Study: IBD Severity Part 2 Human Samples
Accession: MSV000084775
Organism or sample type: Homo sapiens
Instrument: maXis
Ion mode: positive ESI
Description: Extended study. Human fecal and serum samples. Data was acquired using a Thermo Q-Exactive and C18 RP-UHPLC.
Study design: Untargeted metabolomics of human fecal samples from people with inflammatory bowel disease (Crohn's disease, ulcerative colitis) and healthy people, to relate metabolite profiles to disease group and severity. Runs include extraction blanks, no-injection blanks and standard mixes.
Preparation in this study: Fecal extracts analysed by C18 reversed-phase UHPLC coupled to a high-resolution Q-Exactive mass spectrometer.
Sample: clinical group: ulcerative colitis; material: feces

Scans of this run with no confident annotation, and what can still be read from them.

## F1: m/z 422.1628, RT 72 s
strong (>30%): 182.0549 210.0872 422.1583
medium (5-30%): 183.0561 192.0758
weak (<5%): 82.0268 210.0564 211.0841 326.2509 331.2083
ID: [M+H]+ of C19H24ClN5O4; best candidate, uncertain: O=c1n(CCCN2CCN(c3ccc(O)c(Cl)c3)CC2)nc2n1C=CC(O)C2O. Likely class: Diazinanes.
Chance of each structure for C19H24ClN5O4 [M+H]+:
50% O=c1n(CCCN2CCN(c3ccc(O)c(Cl)c3)CC2)nc2n1C=CC(O)C2O
50% not listed
Peak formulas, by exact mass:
m/z 182.0549 C7H8N3O3+
m/z 192.0758 C9H10N3O2+
m/z 210.0872 C8H17ClNO3+
m/z 211.0841 C13H11N2O+
m/z 422.1583 C19H25ClN5O4+ precursor

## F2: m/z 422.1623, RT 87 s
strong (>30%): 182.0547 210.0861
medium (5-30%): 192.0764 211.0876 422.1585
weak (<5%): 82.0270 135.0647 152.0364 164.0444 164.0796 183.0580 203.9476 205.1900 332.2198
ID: [M+H]+ of C19H24ClN5O4; best candidate, uncertain: O=c1n(CCCN2CCN(c3ccc(O)c(Cl)c3)CC2)nc2n1C=CC(O)C2O.
Chance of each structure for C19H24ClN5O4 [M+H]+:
50% O=c1n(CCCN2CCN(c3ccc(O)c(Cl)c3)CC2)nc2n1C=CC(O)C2O
50% not listed
Peak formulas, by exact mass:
m/z 182.0547 C7H8N3O3+
m/z 192.0764 C8H15ClNO2+
m/z 210.0861 C9H12N3O3+
m/z 422.1585 C19H25ClN5O4+ precursor

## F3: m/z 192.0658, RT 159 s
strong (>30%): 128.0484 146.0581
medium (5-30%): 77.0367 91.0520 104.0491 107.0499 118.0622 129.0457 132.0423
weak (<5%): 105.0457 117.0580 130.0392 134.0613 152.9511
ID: Tentative composition C10H10NO3+. This scan alone may not settle the call.
Peak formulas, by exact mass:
m/z 104.0491 C7H6N+ (C3H4O3 lost)
m/z 128.0484 C9H6N+ (CH2O2 + H2O lost)
m/z 146.0581 C9H8NO+ (CH2O2 lost)

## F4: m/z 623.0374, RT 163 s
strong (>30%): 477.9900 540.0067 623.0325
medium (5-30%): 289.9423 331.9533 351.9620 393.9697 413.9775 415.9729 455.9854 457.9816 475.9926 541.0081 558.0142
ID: Reads as inorganic or metal-containing ion. This scan alone may not settle the call.

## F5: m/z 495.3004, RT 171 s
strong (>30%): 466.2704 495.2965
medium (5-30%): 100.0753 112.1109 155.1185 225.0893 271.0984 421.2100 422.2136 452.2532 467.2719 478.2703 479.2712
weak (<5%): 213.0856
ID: Small ions: 112.1109 C7H14N+, 100.0753 C5H10NO+. Candidate ion formulas, none certain: C25H43N4O4S+, score 0.16. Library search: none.

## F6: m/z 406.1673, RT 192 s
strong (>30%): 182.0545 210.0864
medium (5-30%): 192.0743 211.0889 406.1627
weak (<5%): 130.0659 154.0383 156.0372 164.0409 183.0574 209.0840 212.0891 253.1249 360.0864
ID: Tentative composition C19H25ClN5O3+.
Peak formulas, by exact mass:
m/z 182.0545 C7H8N3O3+
m/z 192.0743 C9H10N3O2+
m/z 406.1627 C19H25ClN5O3+ precursor

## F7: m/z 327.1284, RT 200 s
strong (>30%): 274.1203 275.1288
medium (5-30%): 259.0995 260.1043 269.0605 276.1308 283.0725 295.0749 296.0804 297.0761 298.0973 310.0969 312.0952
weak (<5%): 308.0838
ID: Likely formula C19H19ClN2O ([M+H]+, ion C19H20ClN2O+).

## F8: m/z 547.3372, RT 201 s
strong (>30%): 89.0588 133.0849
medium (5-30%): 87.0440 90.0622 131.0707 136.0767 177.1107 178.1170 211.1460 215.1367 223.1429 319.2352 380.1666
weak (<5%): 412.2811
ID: Tentative composition C24H51O13+. Another ion of the same compound would help confirm this.
Peak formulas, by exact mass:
m/z 87.0440 C4H7O2+
m/z 89.0588 C4H9O2+
m/z 133.0849 C6H13O3+
m/z 211.1460 C16H19+

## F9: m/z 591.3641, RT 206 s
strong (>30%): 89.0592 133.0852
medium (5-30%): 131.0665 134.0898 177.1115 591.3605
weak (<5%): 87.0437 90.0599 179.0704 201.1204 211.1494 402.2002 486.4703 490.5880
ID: Likely HO-PEG13-OH, OCCOCCOCCOCCOCCOCCOCCOCCOCCOCCOCCOCCOCCO (C26H54O14, [M+H]+). This scan alone may not settle the call.
Chance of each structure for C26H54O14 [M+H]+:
79% HO-PEG13-OH, OCCOCCOCCOCCOCCOCCOCCOCCOCCOCCOCCOCCOCCO
21% not listed
Peak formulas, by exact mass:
m/z 87.0437 C4H7O2+
m/z 89.0592 C4H9O2+ (piece *CCOCCO)
m/z 133.0852 C6H13O3+ (piece *CCOCCOCCO)
m/z 591.3605 C26H55O14+ precursor

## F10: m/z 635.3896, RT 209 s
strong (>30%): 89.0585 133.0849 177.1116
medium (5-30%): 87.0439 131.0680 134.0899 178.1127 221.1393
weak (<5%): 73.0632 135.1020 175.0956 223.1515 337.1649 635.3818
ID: Likely HO-PEG14-OH, OCCOCCOCCOCCOCCOCCOCCOCCOCCOCCOCCOCCOCCOCCO (C28H58O15, [M+H]+).
Chance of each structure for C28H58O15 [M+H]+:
81% HO-PEG14-OH, OCCOCCOCCOCCOCCOCCOCCOCCOCCOCCOCCOCCOCCOCCO
19% not listed
Peak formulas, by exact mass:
m/z 87.0439 C4H7O2+
m/z 89.0585 C4H9O2+ (piece *CCOCCO)
m/z 133.0849 C6H13O3+ (piece *CCOCCOCCO)
m/z 175.0956 C8H15O4+
m/z 635.3818 C28H59O15+ precursor

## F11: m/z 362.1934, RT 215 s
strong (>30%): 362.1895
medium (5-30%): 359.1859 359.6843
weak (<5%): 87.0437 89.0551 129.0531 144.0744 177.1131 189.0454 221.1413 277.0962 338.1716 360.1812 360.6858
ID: Small ions: 87.0437 C4H7O2+. No confident formula. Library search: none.

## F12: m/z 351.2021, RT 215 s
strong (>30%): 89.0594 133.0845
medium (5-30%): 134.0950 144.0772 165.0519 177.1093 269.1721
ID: Small ions: 134.0950 C9H12N+, 89.0594 C4H9O2+. Possible markers: 89.0594 (polyethylene glycol unit). Candidate ion formulas, none certain: C16H31O8+, score 0.18. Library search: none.

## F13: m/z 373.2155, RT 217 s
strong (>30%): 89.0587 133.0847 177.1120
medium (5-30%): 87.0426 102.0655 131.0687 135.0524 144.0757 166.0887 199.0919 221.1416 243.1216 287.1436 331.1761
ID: Reads as magnesium adduct ion (MgC17H35NO4S+).

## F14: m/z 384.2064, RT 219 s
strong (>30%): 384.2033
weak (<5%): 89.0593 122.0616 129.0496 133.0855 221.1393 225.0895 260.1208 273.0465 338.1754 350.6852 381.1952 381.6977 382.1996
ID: Small ions: 133.0855 C6H13O3+, 89.0593 C4H9O2+. Possible markers: 133.0855 (polyethylene glycol unit), 89.0593 (polyethylene glycol unit). No confident formula. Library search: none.

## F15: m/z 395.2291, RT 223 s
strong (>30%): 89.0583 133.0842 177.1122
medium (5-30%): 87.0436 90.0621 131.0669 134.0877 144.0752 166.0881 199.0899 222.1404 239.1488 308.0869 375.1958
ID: Reads as magnesium adduct ion (MgC18H33N3O5+).

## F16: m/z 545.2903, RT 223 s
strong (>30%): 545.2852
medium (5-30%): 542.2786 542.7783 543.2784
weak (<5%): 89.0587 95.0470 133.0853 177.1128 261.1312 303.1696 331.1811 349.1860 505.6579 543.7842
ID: Small ions: 133.0853 C6H13O3+, 89.0587 C4H9O2+. Possible markers: 133.0853 (polyethylene glycol unit), 89.0587 (polyethylene glycol unit). No confident formula. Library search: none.

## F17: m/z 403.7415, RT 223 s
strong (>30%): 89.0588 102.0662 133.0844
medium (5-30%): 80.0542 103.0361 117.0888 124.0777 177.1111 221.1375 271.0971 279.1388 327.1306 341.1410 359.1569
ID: Small ions: 89.0588 C4H9O2+. Possible markers: 89.0588 (polyethylene glycol unit). No confident formula. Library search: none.

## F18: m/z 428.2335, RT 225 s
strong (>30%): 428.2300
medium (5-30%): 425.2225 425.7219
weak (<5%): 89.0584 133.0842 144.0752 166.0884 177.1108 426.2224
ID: Small ions: 144.0752 C5H10N3O2+, 89.0584 C4H9O2+. Possible markers: 89.0584 (polyethylene glycol unit). No confident formula. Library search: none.

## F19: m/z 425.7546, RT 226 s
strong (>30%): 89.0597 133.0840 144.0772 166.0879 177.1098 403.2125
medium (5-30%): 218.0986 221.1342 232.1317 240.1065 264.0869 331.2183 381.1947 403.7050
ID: Small ions: 89.0597 C4H9O2+. Possible markers: 89.0597 (polyethylene glycol unit). No confident formula. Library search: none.

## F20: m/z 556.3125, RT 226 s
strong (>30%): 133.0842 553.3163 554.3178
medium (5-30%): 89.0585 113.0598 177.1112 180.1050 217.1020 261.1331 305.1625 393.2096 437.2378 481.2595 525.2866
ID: Small ions: 89.0585 C4H9O2+. Possible markers: 89.0585 (polyethylene glycol unit). No confident formula. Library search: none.

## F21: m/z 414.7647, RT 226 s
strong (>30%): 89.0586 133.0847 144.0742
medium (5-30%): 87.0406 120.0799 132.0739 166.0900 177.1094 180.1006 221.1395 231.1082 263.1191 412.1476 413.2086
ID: Small ions: 120.0799 C8H10N+, 89.0586 C4H9O2+. Possible markers: 89.0586 (polyethylene glycol unit). No confident formula. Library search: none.

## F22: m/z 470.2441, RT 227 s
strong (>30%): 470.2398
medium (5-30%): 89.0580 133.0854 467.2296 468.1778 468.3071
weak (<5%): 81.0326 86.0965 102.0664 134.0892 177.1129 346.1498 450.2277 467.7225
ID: Small ions: 133.0854 C6H13O3+, 86.0965 C5H12N+. Possible markers: 133.0854 (polyethylene glycol unit), 86.0965 (leucine or isoleucine immonium). No confident formula. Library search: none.

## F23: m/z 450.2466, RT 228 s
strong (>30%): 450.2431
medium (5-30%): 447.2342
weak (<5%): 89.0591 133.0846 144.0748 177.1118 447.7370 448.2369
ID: Small ions: 144.0748 C5H10N3O2+, 89.0591 C4H9O2+. Possible markers: 89.0591 (polyethylene glycol unit). No confident formula. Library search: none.

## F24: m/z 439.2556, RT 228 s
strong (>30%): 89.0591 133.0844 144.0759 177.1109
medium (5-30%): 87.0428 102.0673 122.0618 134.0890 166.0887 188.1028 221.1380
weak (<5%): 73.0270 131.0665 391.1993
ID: Small ions: 89.0591 C4H9O2+, 87.0428 C4H7O2+. Possible markers: 89.0591 (polyethylene glycol unit). No confident formula. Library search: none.

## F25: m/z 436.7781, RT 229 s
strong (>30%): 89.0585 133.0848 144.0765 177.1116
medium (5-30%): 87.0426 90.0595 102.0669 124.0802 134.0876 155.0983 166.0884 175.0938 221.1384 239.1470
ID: Small ions: 133.0848 C6H13O3+, 89.0585 C4H9O2+, 87.0426 C4H7O2+. Possible markers: 133.0848 (polyethylene glycol unit), 89.0585 (polyethylene glycol unit). No confident formula. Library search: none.

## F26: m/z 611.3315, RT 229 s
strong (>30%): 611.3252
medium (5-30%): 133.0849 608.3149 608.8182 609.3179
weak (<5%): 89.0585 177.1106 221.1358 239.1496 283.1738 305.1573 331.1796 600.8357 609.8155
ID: Small ions: 133.0849 C6H13O3+, 89.0585 C4H9O2+. Possible markers: 133.0849 (polyethylene glycol unit), 89.0585 (polyethylene glycol unit). No confident formula. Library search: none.

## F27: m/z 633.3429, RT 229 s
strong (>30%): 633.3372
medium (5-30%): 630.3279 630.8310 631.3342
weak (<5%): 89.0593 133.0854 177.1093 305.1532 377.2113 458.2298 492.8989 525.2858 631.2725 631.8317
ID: Small ions: 133.0854 C6H13O3+, 89.0593 C4H9O2+. Possible markers: 133.0854 (polyethylene glycol unit), 89.0593 (polyethylene glycol unit). No confident formula. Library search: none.

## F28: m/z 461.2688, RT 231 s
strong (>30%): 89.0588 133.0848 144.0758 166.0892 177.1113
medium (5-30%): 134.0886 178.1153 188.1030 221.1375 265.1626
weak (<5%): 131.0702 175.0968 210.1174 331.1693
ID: Small ions: 133.0848 C6H13O3+, 89.0588 C4H9O2+. Possible markers: 133.0848 (polyethylene glycol unit), 89.0588 (polyethylene glycol unit). No confident formula. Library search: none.

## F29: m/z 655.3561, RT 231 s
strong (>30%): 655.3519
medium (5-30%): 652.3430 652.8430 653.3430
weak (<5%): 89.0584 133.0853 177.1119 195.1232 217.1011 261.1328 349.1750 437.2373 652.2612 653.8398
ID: Small ions: 133.0853 C6H13O3+, 89.0584 C4H9O2+. Possible markers: 133.0853 (polyethylene glycol unit). No confident formula. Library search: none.
